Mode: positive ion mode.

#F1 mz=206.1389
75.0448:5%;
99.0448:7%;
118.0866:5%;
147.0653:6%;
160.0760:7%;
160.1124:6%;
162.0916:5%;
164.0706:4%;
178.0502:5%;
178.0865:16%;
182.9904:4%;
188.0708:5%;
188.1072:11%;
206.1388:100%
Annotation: Ion formula probably C9H20NO4+. The call may need more than this one scan. tR 1.2 min.

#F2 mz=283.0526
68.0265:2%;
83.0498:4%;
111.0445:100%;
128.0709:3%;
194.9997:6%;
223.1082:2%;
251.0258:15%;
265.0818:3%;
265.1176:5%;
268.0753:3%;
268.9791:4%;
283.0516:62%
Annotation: Tentative formulas, best first: C17H12ClO2+ (score 0.21, explains 53%). tR 1.2 min.

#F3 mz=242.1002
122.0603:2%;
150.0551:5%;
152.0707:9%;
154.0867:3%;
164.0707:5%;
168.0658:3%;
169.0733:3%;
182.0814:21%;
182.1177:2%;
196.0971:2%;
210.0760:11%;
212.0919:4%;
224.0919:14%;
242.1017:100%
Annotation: No confident match or formula. tR 1.2 min.

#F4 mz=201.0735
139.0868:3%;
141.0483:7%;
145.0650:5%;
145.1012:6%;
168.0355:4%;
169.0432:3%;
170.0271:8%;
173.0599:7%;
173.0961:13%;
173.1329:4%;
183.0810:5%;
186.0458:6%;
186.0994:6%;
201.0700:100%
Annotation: Unknown. tR 1.2 min.

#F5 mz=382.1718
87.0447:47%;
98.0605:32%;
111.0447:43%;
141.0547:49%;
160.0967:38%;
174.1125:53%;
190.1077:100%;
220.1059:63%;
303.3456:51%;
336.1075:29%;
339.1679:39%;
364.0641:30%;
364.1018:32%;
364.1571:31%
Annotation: Ion formula probably C15H28NO10+. This scan alone may not settle the call. tR 1.2 min.
Assigned peaks: m/z 336.1075 C13H20O10+•; m/z 190.1077 C8H16NO4+; m/z 174.1125 C8H16NO3+; m/z 160.0967 C7H14NO3+; m/z 141.0547 C7H9O3+; m/z 111.0447 C6H7O2+; m/z 98.0605 C5H8NO+; m/z 87.0447 C4H7O2+
Candidates for C15H27NO10 [M+H]+, with the chance of each: COC1OC(CO)C(OC2OC(C)C(O)C(O)C2O)C(O)C1NC(C)=O: 11%; alpha-Fucp-(1->3)-GlcpNAcOMe, COC1OC(CO)C(O)C(OC2OC(C)C(O)C(O)C2O)C1NC(C)=O: 9%; CC(=O)NC1C(OC2C(O)CC(CO)C(O)C2O)OC(CO)C(O)C1O: 6%; CC(=O)NC1C(OC2C(O)C(C)OC(CO)C2O)OC(CO)C(O)C1O: 3%; CC(=O)NC1C(OC2C(C)OC(CO)C(O)C2O)OC(CO)C(O)C1O: 3%; none of these: 68%

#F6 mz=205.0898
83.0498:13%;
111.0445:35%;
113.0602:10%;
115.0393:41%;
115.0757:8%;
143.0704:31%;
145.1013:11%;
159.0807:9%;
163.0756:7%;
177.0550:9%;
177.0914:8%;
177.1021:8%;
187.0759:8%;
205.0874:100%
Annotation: Tentative formulas, best first: C9H17O3S+ (score 0.71, explains 53%). If C9H17O3S+: main product ions: 143.0704 C7H11O3+, 115.0757 C6H11O2+, 115.0393 C5H7O3+, 113.0602 C6H9O2+, 111.0445 C6H7O2+, 83.0498 C5H7O+. tR 1.2 min.

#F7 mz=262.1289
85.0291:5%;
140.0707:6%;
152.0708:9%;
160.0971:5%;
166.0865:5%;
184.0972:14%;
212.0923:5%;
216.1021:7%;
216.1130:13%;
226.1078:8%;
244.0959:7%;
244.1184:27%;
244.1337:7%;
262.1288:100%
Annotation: Ion formula probably C11H20NO6+. tR 1.2 min.
Assigned peaks: m/z 262.1288 C11H20NO6+ precursor; m/z 244.1184 C11H18NO5+; m/z 244.0959 C11H16O6+•; m/z 226.1078 C11H16NO4+; m/z 212.0923 C10H14NO4+; m/z 184.0972 C9H14NO3+; m/z 166.0865 C9H12NO2+; m/z 160.0971 C7H14NO3+; m/z 152.0708 C8H10NO2+; m/z 140.0707 C7H10NO2+; m/z 85.0291 C4H5O2+
Candidates for C11H19NO6 [M+H]+, with the chance of each: Mycosporine serinol, COC1=C(NC(CO)CO)CC(O)(CO)CC1=O: 40%; none of these: 60%

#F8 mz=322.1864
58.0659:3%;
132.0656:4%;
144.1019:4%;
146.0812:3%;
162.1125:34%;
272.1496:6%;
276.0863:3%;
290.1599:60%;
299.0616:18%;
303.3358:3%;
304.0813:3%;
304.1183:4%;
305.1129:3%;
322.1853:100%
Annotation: Fragments with one fitting formula: 146.0812 C6H12NO3+, 132.0656 C5H10NO3+. tR 1.2 min.

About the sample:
Listed for the study as a whole: Synechococcus, environmental samples
Acquired on: Orbitrap QExactive HF
Preparation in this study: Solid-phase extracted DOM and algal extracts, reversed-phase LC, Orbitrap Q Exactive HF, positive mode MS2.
Run details: material: marine DOM
Project: DOM Interlab-LCMS 2021 - lab15
Accession: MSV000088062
